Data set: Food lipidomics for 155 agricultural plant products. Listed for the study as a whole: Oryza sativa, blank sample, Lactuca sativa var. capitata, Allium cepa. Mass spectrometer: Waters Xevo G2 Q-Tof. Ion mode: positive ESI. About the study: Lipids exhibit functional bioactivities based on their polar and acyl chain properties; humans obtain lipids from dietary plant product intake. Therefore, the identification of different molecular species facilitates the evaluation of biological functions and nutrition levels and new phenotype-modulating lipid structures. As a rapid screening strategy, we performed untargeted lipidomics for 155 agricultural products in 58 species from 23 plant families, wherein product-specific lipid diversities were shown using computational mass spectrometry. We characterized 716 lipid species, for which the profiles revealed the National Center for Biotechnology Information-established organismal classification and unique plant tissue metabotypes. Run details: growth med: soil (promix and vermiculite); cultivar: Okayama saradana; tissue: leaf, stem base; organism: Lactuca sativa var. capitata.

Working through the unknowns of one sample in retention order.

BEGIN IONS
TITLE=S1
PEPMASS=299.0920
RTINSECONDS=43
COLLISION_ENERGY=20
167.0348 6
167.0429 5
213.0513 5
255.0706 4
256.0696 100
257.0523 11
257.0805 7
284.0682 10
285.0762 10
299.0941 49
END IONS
The ion is C17H15O5+. A better scan would help confirm this. Much of the strong signal is not assigned to this ion.

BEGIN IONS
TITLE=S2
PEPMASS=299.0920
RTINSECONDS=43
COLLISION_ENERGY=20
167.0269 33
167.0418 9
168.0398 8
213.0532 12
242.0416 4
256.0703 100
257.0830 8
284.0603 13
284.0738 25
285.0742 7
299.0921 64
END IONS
The ion is C17H15O5+. A better scan would help confirm this. Much of the strong signal is not assigned to this ion.

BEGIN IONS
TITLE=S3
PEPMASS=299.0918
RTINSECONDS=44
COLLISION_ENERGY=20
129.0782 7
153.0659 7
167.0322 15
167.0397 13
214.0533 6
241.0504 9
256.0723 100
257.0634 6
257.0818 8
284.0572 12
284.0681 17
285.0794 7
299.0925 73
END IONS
[M+H]+ of C17H14O5, probably Apigenin dimethyl ether, COc1ccc(-c2cc(=O)c3c(O)cc(OC)cc3o2)cc1. Class: Flavonoids.
Peaks: 241.0504 = C14H9O4+; 256.0723 = C15H12O4+•; 257.0818 = C15H13O4+; 284.0681 = C16H12O5+•; 299.0925 = C17H15O5+ (precursor)
Candidates for C17H14O5 [M+H]+, with the chance of each: Apigenin dimethyl ether, COc1ccc(-c2cc(=O)c3c(O)cc(OC)cc3o2)cc1 (0.85); something else (0.15)

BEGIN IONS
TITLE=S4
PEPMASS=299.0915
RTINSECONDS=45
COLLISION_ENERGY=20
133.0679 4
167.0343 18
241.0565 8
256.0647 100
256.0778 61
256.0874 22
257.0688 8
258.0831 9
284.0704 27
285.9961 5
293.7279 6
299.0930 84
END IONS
The ion is C17H15O5+. Much of the strong signal is not assigned to this ion.

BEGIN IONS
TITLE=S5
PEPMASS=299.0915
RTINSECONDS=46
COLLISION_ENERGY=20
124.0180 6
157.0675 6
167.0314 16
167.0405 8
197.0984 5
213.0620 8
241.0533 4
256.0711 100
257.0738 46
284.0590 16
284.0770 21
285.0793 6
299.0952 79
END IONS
[M+H]+ of C17H14O5; a weak lead is Apigenin dimethyl ether, COc1ccc(-c2cc(=O)c3c(O)cc(OC)cc3o2)cc1 or something close to it. Class: Flavonoids.
Peaks: 256.0711 = C15H12O4+•
Candidates for C17H14O5 [M+H]+, with the chance of each: Apigenin dimethyl ether, COc1ccc(-c2cc(=O)c3c(O)cc(OC)cc3o2)cc1 (0.10); COc1cccc(-c2cc(=O)c3c(O)cc(OC)cc3o2)c1 (0.03); something else (0.87)

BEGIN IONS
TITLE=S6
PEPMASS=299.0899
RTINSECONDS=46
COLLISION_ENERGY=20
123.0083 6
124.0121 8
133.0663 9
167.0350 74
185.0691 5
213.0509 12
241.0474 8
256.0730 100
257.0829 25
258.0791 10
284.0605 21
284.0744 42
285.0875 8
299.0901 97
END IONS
[M+H]+ of C17H14O5; probably Apigenin dimethyl ether, COc1ccc(-c2cc(=O)c3c(O)cc(OC)cc3o2)cc1 or a near isomer. Class: Flavonoids.
Peaks: 167.0350 = C8H7O4+; 256.0730 = C15H12O4+•; 299.0901 = C17H15O5+ (precursor)
Candidates for C17H14O5 [M+H]+, with the chance of each: Apigenin dimethyl ether, COc1ccc(-c2cc(=O)c3c(O)cc(OC)cc3o2)cc1 (0.14); 5,7-dihydroxy-2-(4-methoxyphenyl)-8-methylchromen-4-one, COc1ccc(-c2cc(=O)c3c(O)cc(O)c(C)c3o2)cc1 (0.07); 5,7-dihydroxy-2-(4-methoxyphenyl)-6-methylchromen-4-one, COc1ccc(-c2cc(=O)c3c(O)c(C)c(O)cc3o2)cc1 (0.06); 5,6-dihydroxy-2-(4-methoxyphenyl)-7-methylchromen-4-one, COc1ccc(-c2cc(=O)c3c(O)c(O)c(C)cc3o2)cc1 (0.03); something else (0.70)

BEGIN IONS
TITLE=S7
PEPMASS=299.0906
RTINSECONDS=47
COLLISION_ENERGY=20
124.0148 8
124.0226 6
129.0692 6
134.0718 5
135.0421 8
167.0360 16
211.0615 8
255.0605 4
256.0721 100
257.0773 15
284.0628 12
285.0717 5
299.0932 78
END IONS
[M+H]+ of C17H14O5; probably Apigenin dimethyl ether, COc1ccc(-c2cc(=O)c3c(O)cc(OC)cc3o2)cc1 or a near isomer. A better scan would help confirm this.
Peaks: 129.0692 = C10H9+; 211.0615 = C10H11O5+; 256.0721 = C15H12O4+•; 299.0932 = C17H15O5+ (precursor)
Candidates for C17H14O5 [M+H]+, with the chance of each: Apigenin dimethyl ether, COc1ccc(-c2cc(=O)c3c(O)cc(OC)cc3o2)cc1 (0.32); COc1cccc(-c2cc(=O)c3c(O)cc(OC)cc3o2)c1 (0.08); COc1ccc(-c2cc(=O)c3c(C)cc(O)cc3o2)cc1O (0.06); 5,7-dihydroxy-2-(4-methoxyphenyl)-6-methylchromen-4-one, COc1ccc(-c2cc(=O)c3c(O)c(C)c(O)cc3o2)cc1 (0.04); something else (0.50)

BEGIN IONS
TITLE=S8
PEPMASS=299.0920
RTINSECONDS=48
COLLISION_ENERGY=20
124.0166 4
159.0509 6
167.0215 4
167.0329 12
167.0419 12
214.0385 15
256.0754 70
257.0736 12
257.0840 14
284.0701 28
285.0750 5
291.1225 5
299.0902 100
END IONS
The ion is C17H15O5+.
